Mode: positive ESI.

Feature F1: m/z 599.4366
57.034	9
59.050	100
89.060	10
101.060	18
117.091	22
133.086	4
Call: [M+H]+ of C30H62O11; a weak lead is CC(O)COC(C)COC(C)COC(C)COC(C)COCC(C)OCC(C)OCC(C)OCC(C)OCC(C)O or something close to it. Likely class: Organooxygen compounds. Retention 18.0 min.
Possible structures for C30H62O11 [M+H]+ (probability): PPG (10), CC(O)COC(C)COC(C)COC(C)COC(C)COC(C)COC(C)COC(C)COC(C)COC(C)CO 30%; CC(O)COC(C)COC(C)COC(C)COC(C)COCC(C)OCC(C)OCC(C)OCC(C)OCC(C)O 13%; something else 57%
Peaks: 133.086 = C6H13O3+; 117.091 = C6H13O2+; 101.060 = C5H9O2+; 89.060 = C4H9O2+; 59.050 = C3H7O+; 57.034 = C3H5O+

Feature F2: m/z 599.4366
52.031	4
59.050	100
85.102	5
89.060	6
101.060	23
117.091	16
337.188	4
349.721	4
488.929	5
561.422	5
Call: [M+H]+ of C30H62O11; a weak lead is CC(O)COC(C)COC(C)COC(C)COC(C)COCC(C)OCC(C)OCC(C)OCC(C)OCC(C)O or something close to it. Likely class: Organooxygen compounds. Retention 17.9 min.
Possible structures for C30H62O11 [M+H]+ (probability): PPG (10), CC(O)COC(C)COC(C)COC(C)COC(C)COC(C)COC(C)COC(C)COC(C)COC(C)CO 30%; CC(O)COC(C)COC(C)COC(C)COC(C)COCC(C)OCC(C)OCC(C)OCC(C)OCC(C)O 13%; something else 57%
Peaks: 117.091 = C6H13O2+; 101.060 = C5H9O2+; 89.060 = C4H9O2+; 85.102 = C6H13+; 59.050 = C3H7O+

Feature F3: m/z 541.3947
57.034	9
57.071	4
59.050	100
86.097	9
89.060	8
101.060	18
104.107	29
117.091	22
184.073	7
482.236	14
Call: Likely PPG (9), CC(O)COC(C)COC(C)COC(C)COC(C)COC(C)COC(C)COC(C)COC(C)CO or a close isomer (C27H56O10, [M+H]+). Likely class: Organooxygen compounds. Retention 17.9 min.
Possible structures for C27H56O10 [M+H]+ (probability): PPG (9), CC(O)COC(C)COC(C)COC(C)COC(C)COC(C)COC(C)COC(C)COC(C)CO 45%; something else 55%
Peaks: 117.091 = C6H13O2+; 101.060 = C5H9O2+; 89.060 = C4H9O2+; 59.050 = C3H7O+; 57.071 = C4H9+; 57.034 = C3H5O+

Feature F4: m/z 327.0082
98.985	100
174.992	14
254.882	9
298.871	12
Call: Ion formula probably C9H19Cl3O4P+. Likely class: Organic phosphoric acids and derivatives. Retention 17.9 min.
Possible structures for C9H18Cl3O4P [M+H]+ (probability): Tris(1-chloro-2-propyl)phosphate, CC(CCl)OP(=O)(OC(C)CCl)OC(C)CCl 22%; something else 78%

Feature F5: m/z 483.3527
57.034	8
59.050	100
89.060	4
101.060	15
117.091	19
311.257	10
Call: Tentatively PPG (8), CC(O)COC(C)COC(C)COC(C)COC(C)COC(C)COC(C)COC(C)CO (C24H50O9, [M+H]+). Likely class: Organooxygen compounds. Retention 18.0 min.
Possible structures for C24H50O9 [M+H]+ (probability): PPG (8), CC(O)COC(C)COC(C)COC(C)COC(C)COC(C)COC(C)COC(C)CO 58%; something else 42%
Peaks: 117.091 = C6H13O2+; 101.060 = C5H9O2+; 89.060 = C4H9O2+; 59.050 = C3H7O+; 57.034 = C3H5O+

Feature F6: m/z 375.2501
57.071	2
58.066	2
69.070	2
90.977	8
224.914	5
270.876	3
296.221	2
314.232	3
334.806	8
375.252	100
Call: Fragments with one fitting formula: 69.070 C5H9+. No confident formula. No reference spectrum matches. Retention 18.0 min.

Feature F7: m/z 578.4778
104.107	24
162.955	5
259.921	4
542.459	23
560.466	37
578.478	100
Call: The ion is C35H64NO5+. Retention 18.0 min.
Possible structures for C35H63NO5 [M+H]+ (probability): 35-Amino-30,31,32,33,34-bacteriohopanepentol, CC(C(O)C(O)C(O)C(O)C(O)CN)C1CCC2(C)C1CCC1(C)C2CCC2C3(C)CCCC(C)(C)C3CCC21C 7%; CC(CC(O)C(O)C(O)C(O)CN)C1CCC2(C)C1CCC1(C)C2CCC2C3(C)CCCC(C)(C)C3CCC21CO (in silico) 3%; something else 90%
Peaks: 578.478 = C35H64NO5+ (precursor); 542.459 = C35H60NO3+ (loss of 2 H2O); 104.107 = C5H14NO+

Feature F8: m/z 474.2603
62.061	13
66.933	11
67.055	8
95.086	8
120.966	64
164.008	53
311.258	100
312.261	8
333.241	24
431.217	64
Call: Losses from the precursor: C2H8NO4P to 333.241. Fragments with one fitting formula: 95.086 C7H11+, 67.055 C5H7+, 62.061 C2H8NO+. No confident formula. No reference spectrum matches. Retention 18.1 min.

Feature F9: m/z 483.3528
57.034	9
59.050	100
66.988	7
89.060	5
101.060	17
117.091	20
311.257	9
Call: Tentatively PPG (8), CC(O)COC(C)COC(C)COC(C)COC(C)COC(C)COC(C)COC(C)CO (C24H50O9, [M+H]+). Likely class: Organooxygen compounds. Retention 17.8 min.
Possible structures for C24H50O9 [M+H]+ (probability): PPG (8), CC(O)COC(C)COC(C)COC(C)COC(C)COC(C)COC(C)COC(C)CO 57%; something else 43%
Peaks: 117.091 = C6H13O2+; 101.060 = C5H9O2+; 89.060 = C4H9O2+; 59.050 = C3H7O+; 57.034 = C3H5O+

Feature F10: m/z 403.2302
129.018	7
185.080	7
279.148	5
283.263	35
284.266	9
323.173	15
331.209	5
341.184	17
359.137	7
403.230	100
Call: No confident formula. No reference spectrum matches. Retention 18.0 min.

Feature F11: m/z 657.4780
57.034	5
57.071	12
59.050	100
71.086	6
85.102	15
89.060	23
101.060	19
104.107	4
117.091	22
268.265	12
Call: Likely PPG (11), CC(O)COC(C)COC(C)COC(C)COC(C)COC(C)COC(C)COC(C)COC(C)COC(C)COC(C)CO (C33H68O12, [M+H]+). Likely class: Organooxygen compounds. Retention 18.1 min.
Possible structures for C33H68O12 [M+H]+ (probability): PPG (11), CC(O)COC(C)COC(C)COC(C)COC(C)COC(C)COC(C)COC(C)COC(C)COC(C)COC(C)CO 87%; something else 13%
Peaks: 117.091 = C6H13O2+; 101.060 = C5H9O2+; 89.060 = C4H9O2+ (*COC(C)CO); 85.102 = C6H13+; 71.086 = C5H11+; 59.050 = C3H7O+; 57.071 = C4H9+; 57.034 = C3H5O+

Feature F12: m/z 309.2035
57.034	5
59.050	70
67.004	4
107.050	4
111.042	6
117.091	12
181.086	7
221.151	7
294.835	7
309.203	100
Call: Tentatively 2,2,4-Trimethyl-1,3-pentadienol diisobutyrate, CC(C)C(=O)OCC(C)(C)C(OC(=O)C(C)C)C(C)C (C16H30O4, [M+Na]+). Retention 18.0 min.
Possible structures for C16H30O4 [M+Na]+ (probability): 2,2,4-Trimethyl-1,3-pentadienol diisobutyrate, CC(C)C(=O)OCC(C)(C)C(OC(=O)C(C)C)C(C)C 52%; something else 48%
Peaks: 309.203 = C16H30NaO4+ (precursor); 221.151 = C12H22NaO2+ (loss of C4H8O2); 117.091 = C6H13O2+ (loss of C10H17NaO2); 111.042 = C4H8NaO2+ (loss of C12H22O2); 107.050 = C7H7O+; 67.004 = H3O4+; 59.050 = C3H7O+; 57.034 = C3H5O+

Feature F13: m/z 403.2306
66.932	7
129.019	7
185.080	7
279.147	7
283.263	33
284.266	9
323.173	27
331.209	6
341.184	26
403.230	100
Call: Fragments with one fitting formula: 129.019 C5H5O4+. No confident formula. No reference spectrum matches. Retention 17.9 min.

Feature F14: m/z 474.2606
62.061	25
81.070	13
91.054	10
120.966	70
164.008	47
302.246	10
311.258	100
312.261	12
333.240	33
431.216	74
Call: Ion formula probably C21H42NNaO7P+. This ion alone may not settle the call. Retention 17.8 min.

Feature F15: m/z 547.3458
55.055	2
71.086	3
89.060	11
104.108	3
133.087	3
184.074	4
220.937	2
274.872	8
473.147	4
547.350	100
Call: Fragments with one fitting formula: 133.087 C6H13O3+, 104.108 C5H14NO+, 89.060 C4H9O2+, 71.086 C5H11+. Often a marker: 133.087 (polyethylene glycol unit), 104.108 (choline), 89.060 (polyethylene glycol unit); isomers are possible. No confident formula. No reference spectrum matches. Retention 17.9 min.

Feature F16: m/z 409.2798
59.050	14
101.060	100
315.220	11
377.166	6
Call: Ion C20H41O8+, likely [M+H]+ of C20H40O8; structure open. Retention 17.9 min.
Possible structures for C20H40O8 [M+H]+ (probability): CC(=O)OCC(C)OCC(C)OCC(C)OCC(C)OCC(C)OCC(C)O (in silico) 5%; CC(=O)OC(C)COC(C)COC(C)COC(C)COC(C)COC(C)CO (in silico) 5%; something else 90%
Peaks: 101.060 = C5H9O2+; 59.050 = C3H7O+

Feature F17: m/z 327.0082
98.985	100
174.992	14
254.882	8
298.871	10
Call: Ion formula probably C9H19Cl3O4P+. Retention 18.1 min.

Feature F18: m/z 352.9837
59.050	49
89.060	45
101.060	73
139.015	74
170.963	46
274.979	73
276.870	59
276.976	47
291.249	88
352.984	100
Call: Fragments with one fitting formula: 101.060 C5H9O2+, 89.060 C4H9O2+. Often a marker: 89.060 (polyethylene glycol unit); isomers are possible. No confident formula. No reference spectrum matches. Retention 17.8 min.

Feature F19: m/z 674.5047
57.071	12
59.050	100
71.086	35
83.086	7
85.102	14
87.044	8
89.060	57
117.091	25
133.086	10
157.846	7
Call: Ion C33H72NO12+, likely [M+NH4]+ of C33H68O12; structure open. Likely class: Organooxygen compounds. Retention 17.8 min.
Peaks: 133.086 = C6H13O3+; 117.091 = C6H13O2+; 89.060 = C4H9O2+; 87.044 = C4H7O2+; 85.102 = C6H13+; 83.086 = C6H11+; 71.086 = C5H11+; 59.050 = C3H7O+; 57.071 = C4H9+

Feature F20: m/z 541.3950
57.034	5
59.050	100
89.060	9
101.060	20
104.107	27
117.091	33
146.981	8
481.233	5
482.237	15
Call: Tentatively PPG (9), CC(O)COC(C)COC(C)COC(C)COC(C)COC(C)COC(C)COC(C)COC(C)CO (C27H56O10, [M+H]+). Likely class: Organooxygen compounds. Retention 18.1 min.
Possible structures for C27H56O10 [M+H]+ (probability): PPG (9), CC(O)COC(C)COC(C)COC(C)COC(C)COC(C)COC(C)COC(C)COC(C)CO 68%; something else 32%
Peaks: 117.091 = C6H13O2+; 101.060 = C5H9O2+; 89.060 = C4H9O2+; 59.050 = C3H7O+; 57.034 = C3H5O+

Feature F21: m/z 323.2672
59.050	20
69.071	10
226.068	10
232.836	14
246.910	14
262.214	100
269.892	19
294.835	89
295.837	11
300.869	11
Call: Fragments with one fitting formula: 69.071 C5H9+, 59.050 C3H7O+. No confident formula. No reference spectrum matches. Retention 17.9 min.

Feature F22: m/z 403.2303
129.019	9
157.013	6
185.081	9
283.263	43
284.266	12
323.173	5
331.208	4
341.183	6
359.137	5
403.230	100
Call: Fragments with one fitting formula: 129.019 C5H5O4+. No confident formula. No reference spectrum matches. Retention 18.1 min.

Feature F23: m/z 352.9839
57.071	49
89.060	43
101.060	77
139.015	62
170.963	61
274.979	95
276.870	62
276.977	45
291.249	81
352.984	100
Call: Fragments with one fitting formula: 101.060 C5H9O2+, 89.060 C4H9O2+, 57.071 C4H9+. Often a marker: 89.060 (polyethylene glycol unit); isomers are possible. No confident formula. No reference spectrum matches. Retention 18.0 min.

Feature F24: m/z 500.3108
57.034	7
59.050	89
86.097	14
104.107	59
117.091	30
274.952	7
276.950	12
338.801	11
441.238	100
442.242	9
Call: Ion C24H48NNaO6P+, likely [M+Na]+ of C24H48NO6P; structure open. Likely class: Glycerophospholipids. Retention 18.1 min.
Peaks: 441.238 = C21H39NaO6P+ (loss of C3H9N); 117.091 = C6H13O2+; 104.107 = C5H14NO+; 86.097 = C5H12N+; 59.050 = C3H7O+; 57.034 = C3H5O+

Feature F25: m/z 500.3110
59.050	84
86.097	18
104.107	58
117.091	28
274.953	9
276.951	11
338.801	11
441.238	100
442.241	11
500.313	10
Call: Ion C24H48NNaO6P+, likely [M+Na]+ of C24H48NO6P; structure open. Likely class: Glycerophospholipids. Retention 17.8 min.
Peaks: 500.313 = C24H48NNaO6P+ (precursor); 441.238 = C21H39NaO6P+ (loss of C3H9N); 117.091 = C6H13O2+; 104.107 = C5H14NO+; 86.097 = C5H12N+; 59.050 = C3H7O+

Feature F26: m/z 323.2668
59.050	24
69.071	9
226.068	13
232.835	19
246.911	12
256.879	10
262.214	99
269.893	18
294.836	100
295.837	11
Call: Fragments with one fitting formula: 69.071 C5H9+. No confident formula. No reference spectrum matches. Retention 18.0 min.

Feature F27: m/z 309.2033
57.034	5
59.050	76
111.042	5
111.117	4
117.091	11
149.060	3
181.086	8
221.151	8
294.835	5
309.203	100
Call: Tentatively 2,2,4-Trimethyl-1,3-pentadienol diisobutyrate, CC(C)C(=O)OCC(C)(C)C(OC(=O)C(C)C)C(C)C (C16H30O4, [M+Na]+). Retention 18.1 min.
Possible structures for C16H30O4 [M+Na]+ (probability): 2,2,4-Trimethyl-1,3-pentadienol diisobutyrate, CC(C)C(=O)OCC(C)(C)C(OC(=O)C(C)C)C(C)C 52%; something else 48%
Peaks: 309.203 = C16H30NaO4+ (precursor); 221.151 = C12H22NaO2+ (loss of C4H8O2); 117.091 = C6H13O2+ (loss of C10H17NaO2); 111.117 = C8H15+ (loss of C8H15NaO4); 111.042 = C4H8NaO2+ (loss of C12H22O2); 59.050 = C3H7O+; 57.034 = C3H5O+

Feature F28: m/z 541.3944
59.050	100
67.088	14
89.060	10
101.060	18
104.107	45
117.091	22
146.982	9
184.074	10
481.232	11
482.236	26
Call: Likely PPG (9), CC(O)COC(C)COC(C)COC(C)COC(C)COC(C)COC(C)COC(C)COC(C)CO (C27H56O10, [M+H]+). Likely class: Organooxygen compounds. A better scan would help confirm this. Retention 17.8 min.
Possible structures for C27H56O10 [M+H]+ (probability): PPG (9), CC(O)COC(C)COC(C)COC(C)COC(C)COC(C)COC(C)COC(C)COC(C)CO 87%; something else 13%
Peaks: 117.091 = C6H13O2+; 101.060 = C5H9O2+; 89.060 = C4H9O2+ (*COC(C)CO); 59.050 = C3H7O+

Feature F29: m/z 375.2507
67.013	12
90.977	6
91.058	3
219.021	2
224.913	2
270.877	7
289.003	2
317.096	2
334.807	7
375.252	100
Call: No confident formula. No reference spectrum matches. Retention 17.9 min.

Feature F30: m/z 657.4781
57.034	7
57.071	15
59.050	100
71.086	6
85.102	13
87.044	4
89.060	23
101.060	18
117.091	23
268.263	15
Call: Tentatively PPG (11), CC(O)COC(C)COC(C)COC(C)COC(C)COC(C)COC(C)COC(C)COC(C)COC(C)COC(C)CO (C33H68O12, [M+H]+). Likely class: Organooxygen compounds. Retention 17.9 min.
Possible structures for C33H68O12 [M+H]+ (probability): PPG (11), CC(O)COC(C)COC(C)COC(C)COC(C)COC(C)COC(C)COC(C)COC(C)COC(C)COC(C)CO 68%; something else 32%
Peaks: 117.091 = C6H13O2+; 101.060 = C5H9O2+; 89.060 = C4H9O2+; 87.044 = C4H7O2+; 85.102 = C6H13+; 71.086 = C5H11+; 59.050 = C3H7O+; 57.071 = C4H9+; 57.034 = C3H5O+

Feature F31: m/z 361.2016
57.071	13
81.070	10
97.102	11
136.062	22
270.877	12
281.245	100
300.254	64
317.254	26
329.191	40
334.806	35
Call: Ion formula probably C16H34NaO5S+. Retention 17.9 min.

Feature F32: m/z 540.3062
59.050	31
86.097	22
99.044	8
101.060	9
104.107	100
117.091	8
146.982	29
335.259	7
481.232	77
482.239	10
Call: Ion C26H48NNaO7P+, likely [M+Na]+ of C26H48NO7P; structure open. Likely class: Glycerophospholipids. Retention 17.8 min.
Peaks: 481.232 = C23H39NaO7P+ (loss of C3H9N); 335.259 = C21H35O3+; 146.982 = C2H5NaO4P+; 117.091 = C6H13O2+; 104.107 = C5H14NO+; 101.060 = C5H9O2+; 99.044 = C5H7O2+; 86.097 = C5H12N+; 59.050 = C3H7O+

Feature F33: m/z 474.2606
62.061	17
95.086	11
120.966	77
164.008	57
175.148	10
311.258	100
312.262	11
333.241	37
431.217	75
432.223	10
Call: Tentatively the lipid LPE 16:1 (C21H42NO7P, [M+Na]+). This ion alone may not settle the call. Retention 17.9 min.
Peaks: 431.217 = C19H37NaO7P+ (loss of C2H5N); 333.241 = C19H34NaO3+ (loss of C2H8NO4P); 311.258 = C19H35O3+ (loss of C2H7NNaO4P); 175.148 = C13H19+; 164.008 = C2H8NNaO4P+; 95.086 = C7H11+; 62.061 = C2H8NO+

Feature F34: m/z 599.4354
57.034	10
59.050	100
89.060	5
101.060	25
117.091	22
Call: [M+H]+ of C30H62O11; a weak lead is CC(O)COC(C)COC(C)COC(C)COC(C)COCC(C)OCC(C)OCC(C)OCC(C)OCC(C)O or something close to it. Likely class: Organooxygen compounds. Retention 18.1 min.
Possible structures for C30H62O11 [M+H]+ (probability): PPG (10), CC(O)COC(C)COC(C)COC(C)COC(C)COC(C)COC(C)COC(C)COC(C)COC(C)CO 30%; CC(O)COC(C)COC(C)COC(C)COC(C)COCC(C)OCC(C)OCC(C)OCC(C)OCC(C)O 13%; something else 57%
Peaks: 117.091 = C6H13O2+; 101.060 = C5H9O2+; 89.060 = C4H9O2+; 59.050 = C3H7O+; 57.034 = C3H5O+

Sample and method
Species: Bathymodiolus childressi
Mass spectrometer: Q Exactive
Preparation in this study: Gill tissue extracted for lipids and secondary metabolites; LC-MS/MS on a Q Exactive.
Run details: material: gill tissue
Title: Bathymodiolus comp
MassIVE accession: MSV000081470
